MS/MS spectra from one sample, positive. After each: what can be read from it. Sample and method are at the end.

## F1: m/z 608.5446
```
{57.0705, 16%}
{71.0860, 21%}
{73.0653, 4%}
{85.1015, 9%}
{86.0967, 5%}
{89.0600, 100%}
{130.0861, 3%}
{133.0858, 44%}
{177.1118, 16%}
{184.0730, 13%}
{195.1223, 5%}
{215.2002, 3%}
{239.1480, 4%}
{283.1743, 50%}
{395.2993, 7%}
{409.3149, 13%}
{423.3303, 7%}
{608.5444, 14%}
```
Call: Likely formula C34H70O7 ([M+NH4]+, ion C34H74NO7+). RT = 3.8 min.
Candidates for C34H70O7 [M+NH4]+, with the chance of each: CCCCCCCCCCCCOCCOCCOCCOCCOCCOCCOCCCCCCCCCC 0.11; CCCCCCCCCCCCCCCCCCCCCCOCCOCCOCCOCCOCCOCCO (in silico) 0.05; CCCCCCCCCCCCCOCCOCCOCCOCCOCCOCCOCCCCCCCCC (in silico) 0.03; other 0.81
Annotated peaks: 57.0705 C4H9+; 71.0860 C5H11+; 85.1015 C6H13+; 195.1223 C8H19O5+; 239.1480 C10H23O6+; 283.1743 C12H27O7+; 395.2993 C20H43O7+; 409.3149 C21H45O7+; 423.3303 C22H47O7+; 608.5444 C34H74NO7+ precursor

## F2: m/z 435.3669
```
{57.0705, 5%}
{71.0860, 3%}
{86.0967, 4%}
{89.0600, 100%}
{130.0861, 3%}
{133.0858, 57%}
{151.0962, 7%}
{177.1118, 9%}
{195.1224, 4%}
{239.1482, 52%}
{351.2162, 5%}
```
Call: Tentatively CCCCCCCCCCCCCCOCCOCCOCCOCCOCCO or a related isomer (C24H50O6, [M+H]+). RT = 3.8 min.
Candidates for C24H50O6 [M+H]+, with the chance of each: CCCCCCCCCCCCCCOCCOCCOCCOCCOCCO 0.41; CCCCCCCCCCCCC(C)OCCOCCOCCOCCOCCO (in silico) 0.03; other 0.56
Annotated peaks: 57.0705 C4H9+; 151.0962 C6H15O4+; 239.1482 C10H23O6+

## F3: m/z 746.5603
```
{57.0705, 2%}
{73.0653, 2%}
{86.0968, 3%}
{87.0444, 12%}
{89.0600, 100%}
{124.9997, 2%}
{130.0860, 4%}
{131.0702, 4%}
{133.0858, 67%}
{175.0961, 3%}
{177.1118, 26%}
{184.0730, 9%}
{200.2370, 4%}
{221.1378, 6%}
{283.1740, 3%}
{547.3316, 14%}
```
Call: Best ion formula, uncertain: C37H80NO13+. RT = 3.8 min.
Candidates for C37H76O13 [M+NH4]+, with the chance of each: CCCCCCCCCCCCCOCCOCCOCCOCCOCCOCCOCCOCCOCCOCCOCCOCCO 0.16; CCCCCCCCCCCC(C)OCCOCCOCCOCCOCCOCCOCCOCCOCCOCCOCCOCCO (in silico) 0.06; other 0.78
Annotated peaks: 87.0444 C4H7O2+; 89.0600 C4H9O2+; 131.0702 C6H11O3+; 221.1378 C10H21O5+; 547.3316 C24H51O13+

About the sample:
Instrument: q-exactive plus
Run type: pooled QC
Data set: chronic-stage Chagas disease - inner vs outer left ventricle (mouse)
